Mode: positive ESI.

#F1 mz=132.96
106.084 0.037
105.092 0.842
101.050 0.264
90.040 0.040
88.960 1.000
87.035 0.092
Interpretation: Likely inorganic or metal-containing ion. A better scan would help confirm this. Retention 645 s.

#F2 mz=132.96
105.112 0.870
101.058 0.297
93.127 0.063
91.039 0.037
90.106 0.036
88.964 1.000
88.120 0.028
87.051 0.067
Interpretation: Likely inorganic or metal-containing ion. A better scan would help confirm this. Retention 635 s.

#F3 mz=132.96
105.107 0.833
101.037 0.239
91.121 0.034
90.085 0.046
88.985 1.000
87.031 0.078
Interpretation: Likely inorganic or metal-containing ion. A better scan would help confirm this. Retention 642 s.

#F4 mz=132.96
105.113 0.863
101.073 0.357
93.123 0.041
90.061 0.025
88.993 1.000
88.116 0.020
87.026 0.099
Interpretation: Likely inorganic or metal-containing ion. A better scan would help confirm this. Retention 641 s.

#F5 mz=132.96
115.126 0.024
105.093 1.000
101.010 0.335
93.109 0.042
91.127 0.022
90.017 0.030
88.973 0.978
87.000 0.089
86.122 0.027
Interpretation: Likely inorganic or metal-containing ion. A better scan would help confirm this. Retention 631 s.

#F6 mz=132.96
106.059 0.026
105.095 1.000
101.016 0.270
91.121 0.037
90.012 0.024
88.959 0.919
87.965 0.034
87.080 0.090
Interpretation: Likely inorganic or metal-containing ion. A better scan would help confirm this. Retention 630 s.

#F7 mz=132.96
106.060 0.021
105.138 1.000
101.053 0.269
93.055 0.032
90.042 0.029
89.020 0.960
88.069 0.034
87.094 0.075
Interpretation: Likely inorganic or metal-containing ion. A better scan would help confirm this. Retention 629 s.

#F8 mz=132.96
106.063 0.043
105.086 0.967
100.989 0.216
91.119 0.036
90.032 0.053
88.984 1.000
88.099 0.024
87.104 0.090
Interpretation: Likely inorganic or metal-containing ion. A better scan would help confirm this. Retention 650 s.

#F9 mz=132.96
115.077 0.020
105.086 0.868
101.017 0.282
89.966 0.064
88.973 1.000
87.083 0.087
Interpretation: Likely inorganic or metal-containing ion. A better scan would help confirm this. Retention 639 s.

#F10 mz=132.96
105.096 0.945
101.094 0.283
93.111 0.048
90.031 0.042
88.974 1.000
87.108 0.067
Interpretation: Likely inorganic or metal-containing ion. A better scan would help confirm this. Retention 646 s.

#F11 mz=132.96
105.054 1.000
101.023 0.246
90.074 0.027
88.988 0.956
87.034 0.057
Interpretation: Likely inorganic or metal-containing ion. A better scan would help confirm this. Retention 647 s.

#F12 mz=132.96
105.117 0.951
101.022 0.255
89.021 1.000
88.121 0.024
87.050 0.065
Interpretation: Likely inorganic or metal-containing ion. A better scan would help confirm this. Retention 638 s.

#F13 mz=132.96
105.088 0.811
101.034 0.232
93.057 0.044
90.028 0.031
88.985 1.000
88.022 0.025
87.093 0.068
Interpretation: Likely inorganic or metal-containing ion. A better scan would help confirm this. Retention 643 s.

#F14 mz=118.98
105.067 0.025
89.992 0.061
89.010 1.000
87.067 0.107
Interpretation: Likely inorganic or metal-containing ion. A better scan would help confirm this. Retention 627 s.

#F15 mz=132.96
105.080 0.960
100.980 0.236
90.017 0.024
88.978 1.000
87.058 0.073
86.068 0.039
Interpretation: Likely inorganic or metal-containing ion. A better scan would help confirm this. Retention 649 s.

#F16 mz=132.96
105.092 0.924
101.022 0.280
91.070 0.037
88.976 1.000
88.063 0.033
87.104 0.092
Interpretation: Likely inorganic or metal-containing ion. A better scan would help confirm this. Retention 634 s.

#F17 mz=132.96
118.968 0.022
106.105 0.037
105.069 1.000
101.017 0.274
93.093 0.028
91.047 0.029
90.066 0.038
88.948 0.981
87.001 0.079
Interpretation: Likely inorganic or metal-containing ion. A better scan would help confirm this. Retention 632 s.

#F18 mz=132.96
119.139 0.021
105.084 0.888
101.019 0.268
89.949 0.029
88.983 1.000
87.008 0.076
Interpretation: Likely inorganic or metal-containing ion. A better scan would help confirm this. Retention 636 s.

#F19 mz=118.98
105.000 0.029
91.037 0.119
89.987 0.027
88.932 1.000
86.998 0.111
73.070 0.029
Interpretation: Likely inorganic or metal-containing ion. A better scan would help confirm this. Retention 631 s.

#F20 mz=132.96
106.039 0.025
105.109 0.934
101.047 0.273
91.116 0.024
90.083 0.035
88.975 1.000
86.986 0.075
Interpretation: Likely inorganic or metal-containing ion. A better scan would help confirm this. Retention 646 s.

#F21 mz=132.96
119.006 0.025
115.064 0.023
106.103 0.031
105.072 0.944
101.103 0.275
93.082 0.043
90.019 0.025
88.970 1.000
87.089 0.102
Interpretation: Likely inorganic or metal-containing ion. A better scan would help confirm this. Retention 634 s.

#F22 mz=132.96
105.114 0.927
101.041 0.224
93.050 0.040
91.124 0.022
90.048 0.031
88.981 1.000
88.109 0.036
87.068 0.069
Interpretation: Likely inorganic or metal-containing ion. A better scan would help confirm this. Retention 648 s.

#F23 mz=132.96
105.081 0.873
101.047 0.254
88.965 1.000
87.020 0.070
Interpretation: Likely inorganic or metal-containing ion. A better scan would help confirm this. Retention 644 s.

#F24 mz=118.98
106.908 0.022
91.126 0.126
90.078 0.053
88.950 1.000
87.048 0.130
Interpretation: Likely inorganic or metal-containing ion. A better scan would help confirm this. Retention 633 s.

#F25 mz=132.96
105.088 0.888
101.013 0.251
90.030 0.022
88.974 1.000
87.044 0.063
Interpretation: Likely inorganic or metal-containing ion. A better scan would help confirm this. Retention 637 s.

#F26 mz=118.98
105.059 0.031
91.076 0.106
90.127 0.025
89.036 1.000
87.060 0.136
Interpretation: Likely inorganic or metal-containing ion. A better scan would help confirm this. Retention 629 s.

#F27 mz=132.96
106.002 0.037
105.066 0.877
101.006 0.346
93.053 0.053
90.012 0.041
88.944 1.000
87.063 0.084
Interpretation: Likely inorganic or metal-containing ion. A better scan would help confirm this. Retention 640 s.

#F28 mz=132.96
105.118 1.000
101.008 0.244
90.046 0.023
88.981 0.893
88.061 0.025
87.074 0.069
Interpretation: Likely inorganic or metal-containing ion. A better scan would help confirm this. Retention 628 s.

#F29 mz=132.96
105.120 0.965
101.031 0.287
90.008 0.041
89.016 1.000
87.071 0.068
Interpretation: Likely inorganic or metal-containing ion. A better scan would help confirm this. Retention 633 s.

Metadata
Sample origin: Homo sapiens
MS platform: LTQ Orbitrap Velos (Thermo Scientific)
Material: maternal plasma
Dataset: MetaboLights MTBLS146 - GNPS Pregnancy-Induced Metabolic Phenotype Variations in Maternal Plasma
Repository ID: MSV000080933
